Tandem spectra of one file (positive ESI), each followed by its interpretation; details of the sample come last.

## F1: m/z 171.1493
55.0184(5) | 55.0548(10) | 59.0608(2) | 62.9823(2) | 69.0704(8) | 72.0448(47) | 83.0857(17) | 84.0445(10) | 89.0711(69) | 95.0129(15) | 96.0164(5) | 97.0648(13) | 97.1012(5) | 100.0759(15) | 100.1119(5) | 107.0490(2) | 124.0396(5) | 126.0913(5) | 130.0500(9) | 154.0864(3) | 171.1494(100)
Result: [M+H]+ of C9H18N2O; a weak lead is 3-Cyclohexyl-1,1-dimethylurea, CN(C)C(=O)NC1CCCCC1 or something close to it. Estimated probability 0.57. It comes off at 452 s.
Peak assignments: 55.0184 C3H3O+; 55.0548 C4H7+; 69.0704 C5H9+; 72.0448 C3H6NO+ (C6H13N lost); 83.0857 C6H11+ (C3H8N2O lost); 84.0445 C4H6NO+ (C5H13N lost); 89.0711 C3H9N2O+ (C6H10 lost); 97.0648 C6H9O+ (C3H10N2 lost); 97.1012 C7H13+ (C2H6N2O lost); 100.0759 C5H10NO+ (C4H9N lost); 100.1119 C6H14N+ (C3H5NO lost); 126.0913 C7H12NO+ (C2H7N lost); 171.1494 C9H19N2O+ precursor
Chance of each structure for C9H18N2O [M+H]+: 3-Cyclohexyl-1,1-dimethylurea, CN(C)C(=O)NC1CCCCC1 (45%); other (55%)

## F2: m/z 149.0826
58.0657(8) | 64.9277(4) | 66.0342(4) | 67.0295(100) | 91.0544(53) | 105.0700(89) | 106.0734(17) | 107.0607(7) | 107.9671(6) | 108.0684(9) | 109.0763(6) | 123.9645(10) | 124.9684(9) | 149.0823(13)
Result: Ion C7H9N4+, likely [M+H]+ of C7H8N4; structure open. It comes off at 442 s.

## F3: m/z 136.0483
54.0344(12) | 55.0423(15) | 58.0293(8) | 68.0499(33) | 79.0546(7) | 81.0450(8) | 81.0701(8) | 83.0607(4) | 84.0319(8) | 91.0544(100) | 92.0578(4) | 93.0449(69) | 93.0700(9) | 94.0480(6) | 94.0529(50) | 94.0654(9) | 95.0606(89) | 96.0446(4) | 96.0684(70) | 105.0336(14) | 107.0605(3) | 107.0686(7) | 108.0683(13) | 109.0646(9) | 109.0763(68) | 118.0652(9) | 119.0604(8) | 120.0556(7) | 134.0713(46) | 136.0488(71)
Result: Composition C4H7N3NaO+; not identified further. Another ion of the same compound would help confirm this. Much of the strong signal is not assigned to this ion. It comes off at 452 s.

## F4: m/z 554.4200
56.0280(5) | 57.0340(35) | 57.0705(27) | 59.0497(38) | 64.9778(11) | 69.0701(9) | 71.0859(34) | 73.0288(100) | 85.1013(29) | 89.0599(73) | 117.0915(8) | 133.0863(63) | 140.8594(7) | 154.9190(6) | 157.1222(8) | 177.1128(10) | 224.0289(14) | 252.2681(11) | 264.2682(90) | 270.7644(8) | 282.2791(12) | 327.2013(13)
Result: Fragments with one fitting formula: 133.0863 C6H13O3+, 117.0915 C6H13O2+, 89.0599 C4H9O2+, 85.1013 C6H13+, 73.0288 C3H5O2+, 71.0859 C5H11+, 69.0701 C5H9+, 59.0497 C3H7O+, 57.0705 C4H9+, 57.0340 C3H5O+. Possible markers: 133.0863 (polyethylene glycol unit), 89.0599 (polyethylene glycol unit). It comes off at 440 s.

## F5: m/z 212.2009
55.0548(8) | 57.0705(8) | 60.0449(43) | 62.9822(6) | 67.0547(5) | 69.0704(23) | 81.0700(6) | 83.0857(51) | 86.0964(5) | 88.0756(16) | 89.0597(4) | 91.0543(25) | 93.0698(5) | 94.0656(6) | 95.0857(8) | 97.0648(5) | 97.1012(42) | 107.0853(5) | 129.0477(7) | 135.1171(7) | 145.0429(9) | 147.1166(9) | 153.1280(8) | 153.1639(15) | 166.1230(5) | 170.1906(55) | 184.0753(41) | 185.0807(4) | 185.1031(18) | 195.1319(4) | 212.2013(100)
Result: Neutral losses: C2H2O to 170.1906, C3H9N to 153.1280. Tentative formulas, best first: C13H26NO+ 0.57. The first would be C13H25NO as [M+H]+. Assuming C13H26NO+: fragments: 170.1906 C11H24N+, 153.1639 C11H21+, 153.1280 C10H17O+, 135.1171 C10H15+, 107.0853 C8H11+, 97.1012 C7H13+, 97.0648 C6H9O+, 95.0857 C7H11+, 94.0656 C6H8N+, 93.0698 C7H9+, 91.0543 C7H7+, 88.0756 C4H10NO+, 86.0964 C5H12N+, 83.0857 C6H11+, 81.0700 C6H9+, 69.0704 C5H9+, 67.0547 C5H7+, 60.0449 C2H6NO+, 57.0705 C4H9+, 55.0548 C4H7+. It comes off at 446 s.

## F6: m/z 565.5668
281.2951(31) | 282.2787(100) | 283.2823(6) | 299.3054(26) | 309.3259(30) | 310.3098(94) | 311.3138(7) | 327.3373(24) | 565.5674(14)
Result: Likely N-[2-(hexadecanoylamino)ethyl]octadecanamide, CCCCCCCCCCCCCCCCCC(=O)NCCNC(=O)CCCCCCCCCCCCCCC or a close isomer (C36H72N2O2, [M+H]+). Class: Fatty Acyls. Estimated probability 0.73. It comes off at 449 s.
Peak assignments: 281.2951 C18H37N2+; 282.2787 C18H36NO+; 299.3054 C18H39N2O+; 309.3259 C20H41N2+; 310.3098 C20H40NO+; 327.3373 C20H43N2O+; 565.5674 C36H73N2O2+ precursor
Chance of each structure for C36H72N2O2 [M+H]+: N-[2-(hexadecanoylamino)ethyl]octadecanamide, CCCCCCCCCCCCCCCCCC(=O)NCCNC(=O)CCCCCCCCCCCCCCC (73%); other (27%)

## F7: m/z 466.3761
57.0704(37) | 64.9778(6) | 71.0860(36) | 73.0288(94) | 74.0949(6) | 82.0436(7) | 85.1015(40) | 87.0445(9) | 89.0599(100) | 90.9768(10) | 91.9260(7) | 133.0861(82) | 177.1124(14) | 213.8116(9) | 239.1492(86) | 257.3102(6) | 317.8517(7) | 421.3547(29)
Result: Ion C24H52NO7+, likely [M+NH4]+ of C24H48O7; structure open. Class: Carboxylic acids and derivatives. Estimated probability 0.90. It comes off at 443 s.
Peak assignments: 57.0704 C4H9+; 71.0860 C5H11+; 73.0288 C3H5O2+; 85.1015 C6H13+; 87.0445 C4H7O2+; 239.1492 C10H23O6+; 421.3547 C23H49O6+ (CH3NO lost)
Chance of each structure for C24H48O7 [M+NH4]+: CCCCCCCCCCCCCC(=O)OCCOCCOCCOCCOCCO (7%); CCCCCCCCCCCCCOCCOCCOCCOCCOCCOC=O (in silico) (7%); CCCCCCCCCCCCOCCOCCOCCOCCOCCOC(C)=O (4%); other (82%)

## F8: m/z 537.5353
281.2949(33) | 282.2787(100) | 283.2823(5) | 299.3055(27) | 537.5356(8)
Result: [M+H]+ of C34H68N2O2; a weak lead is N-[2-(hexadecanoylamino)ethyl]hexadecanamide, CCCCCCCCCCCCCCCC(=O)NCCNC(=O)CCCCCCCCCCCCCCC or something close to it. Class: Fatty Acyls. Estimated probability 0.68. It comes off at 446 s.
Peak assignments: 281.2949 C18H37N2+; 282.2787 C18H36NO+; 299.3055 C18H39N2O+; 537.5356 C34H69N2O2+ precursor
Chance of each structure for C34H68N2O2 [M+H]+: N-[2-(hexadecanoylamino)ethyl]hexadecanamide, CCCCCCCCCCCCCCCC(=O)NCCNC(=O)CCCCCCCCCCCCCCC (68%); other (32%)

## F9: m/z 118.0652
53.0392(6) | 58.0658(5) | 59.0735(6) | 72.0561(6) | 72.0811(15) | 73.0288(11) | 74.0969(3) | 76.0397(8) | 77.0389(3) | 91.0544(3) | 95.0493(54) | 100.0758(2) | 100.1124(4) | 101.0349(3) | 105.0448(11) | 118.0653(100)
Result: Composition C8H8N+; not identified further. It comes off at 447 s.

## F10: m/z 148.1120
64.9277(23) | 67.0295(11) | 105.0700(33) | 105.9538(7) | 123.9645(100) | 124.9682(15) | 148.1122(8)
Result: Composition C10H14N+; not identified further. This scan alone may not settle the call. Much of the strong signal is not assigned to this ion. It comes off at 441 s.

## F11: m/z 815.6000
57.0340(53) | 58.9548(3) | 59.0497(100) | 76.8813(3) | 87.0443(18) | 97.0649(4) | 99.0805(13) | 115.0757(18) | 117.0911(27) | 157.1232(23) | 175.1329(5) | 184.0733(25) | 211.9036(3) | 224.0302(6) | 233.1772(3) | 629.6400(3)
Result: Fragments with one fitting formula: 157.1232 C9H17O2+, 117.0911 C6H13O2+, 115.0757 C6H11O2+, 99.0805 C6H11O+, 87.0443 C4H7O2+, 59.0497 C3H7O+, 57.0340 C3H5O+. It comes off at 440 s.

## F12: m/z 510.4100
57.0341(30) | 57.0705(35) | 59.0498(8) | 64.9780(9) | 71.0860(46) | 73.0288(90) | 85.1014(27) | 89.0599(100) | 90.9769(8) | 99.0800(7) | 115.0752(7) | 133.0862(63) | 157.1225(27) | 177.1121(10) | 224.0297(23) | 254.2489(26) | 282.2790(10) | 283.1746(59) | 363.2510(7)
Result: Fragments with one fitting formula: 157.1225 C9H17O2+, 133.0862 C6H13O3+, 89.0599 C4H9O2+, 85.1014 C6H13+, 73.0288 C3H5O2+, 71.0860 C5H11+, 59.0498 C3H7O+, 57.0705 C4H9+, 57.0341 C3H5O+. Possible markers: 133.0862 (polyethylene glycol unit), 89.0599 (polyethylene glycol unit). It comes off at 444 s.

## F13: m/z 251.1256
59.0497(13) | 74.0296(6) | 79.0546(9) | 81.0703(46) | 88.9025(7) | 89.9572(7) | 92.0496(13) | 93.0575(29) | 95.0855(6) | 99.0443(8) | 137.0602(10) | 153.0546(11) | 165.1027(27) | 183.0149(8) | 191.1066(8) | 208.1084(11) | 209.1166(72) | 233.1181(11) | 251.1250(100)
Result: Tentative composition C12H20NaO4+. The call may need more than this one scan. Estimated probability 0.67. It comes off at 451 s.
Peak assignments: 59.0497 C3H7O+; 79.0546 C6H7+; 81.0703 C6H9+; 95.0855 C7H11+; 99.0443 C5H7O2+; 137.0602 C8H9O2+; 153.0546 C8H9O3+ (C4H11NaO lost); 191.1066 C12H15O2+ (H5NaO2 lost); 209.1166 C12H17O3+ (H3NaO lost); 251.1250 C12H20NaO4+ precursor

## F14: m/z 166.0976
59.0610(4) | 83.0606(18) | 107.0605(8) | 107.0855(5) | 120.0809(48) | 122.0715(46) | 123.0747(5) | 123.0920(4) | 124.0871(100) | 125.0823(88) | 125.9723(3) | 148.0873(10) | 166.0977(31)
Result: Ion C8H12N3O+, likely [M+H]+ of C8H11N3O; structure open. Estimated probability 0.85. It comes off at 451 s.
Peak assignments: 83.0606 C4H7N2+ (C4H5NO lost); 107.0605 C6H7N2+ (C2H5NO lost); 122.0715 C6H8N3+ (C2H4O lost); 124.0871 C6H10N3+ (C2H2O lost); 148.0873 C8H10N3+ (H2O lost); 166.0977 C8H12N3O+ precursor
Chance of each structure for C8H11N3O [M+H]+: N-[(2-methylpyrimidin-4-yl)methyl]acetamide, CC(=O)NCc1ccnc(C)n1 (5%); CC(=O)Cc1cnc(C)nc1N (in silico) (5%); Cc1ncc(CCC=O)c(N)n1 (in silico) (3%); other (87%)

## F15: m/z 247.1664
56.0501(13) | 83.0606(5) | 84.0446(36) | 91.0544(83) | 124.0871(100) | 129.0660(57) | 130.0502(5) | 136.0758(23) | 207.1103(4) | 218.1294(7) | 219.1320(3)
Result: Tentative composition C11H23N2O4+. The call may need more than this one scan. Estimated probability 0.68. It comes off at 449 s.
Peak assignments: 56.0501 C3H6N+; 83.0606 C4H7N2+; 84.0446 C4H6NO+; 91.0544 C7H7+; 129.0660 C5H9N2O2+; 130.0502 C5H8NO3+; 136.0758 C8H10NO+

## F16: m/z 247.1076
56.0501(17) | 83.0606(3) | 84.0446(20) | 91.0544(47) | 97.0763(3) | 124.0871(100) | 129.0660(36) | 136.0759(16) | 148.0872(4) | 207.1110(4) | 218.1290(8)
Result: Likely Antineoplaston A10, O=C1CCC(NC(=O)Cc2ccccc2)C(=O)N1 (C13H14N2O3, [M+H]+). Class: Carboxylic acids and derivatives. Estimated probability 0.77. It comes off at 448 s.
Peak assignments: 56.0501 C3H6N+; 84.0446 C4H6NO+; 91.0544 C7H7+ benzyl/tropylium; 129.0660 C5H9N2O2+; 136.0759 C8H10NO+
Chance of each structure: Antineoplaston A10, O=C1CCC(NC(=O)Cc2ccccc2)C(=O)N1 as [M+H]+ (77%); Phenylacetylglutamine, NC(=O)CCC(NC(=O)Cc1ccccc1)C(=O)O as [M+H-H2O]+ (14%); other (9%)

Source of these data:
Source: Homo sapiens
Mass spectrometer: Q Exactive
Sample metadata: extract: methanol; clinical group: healthy; method: C18 positive ESI, Q Exactive; material: urine
Data set: Amerindians UrbanizationGradient
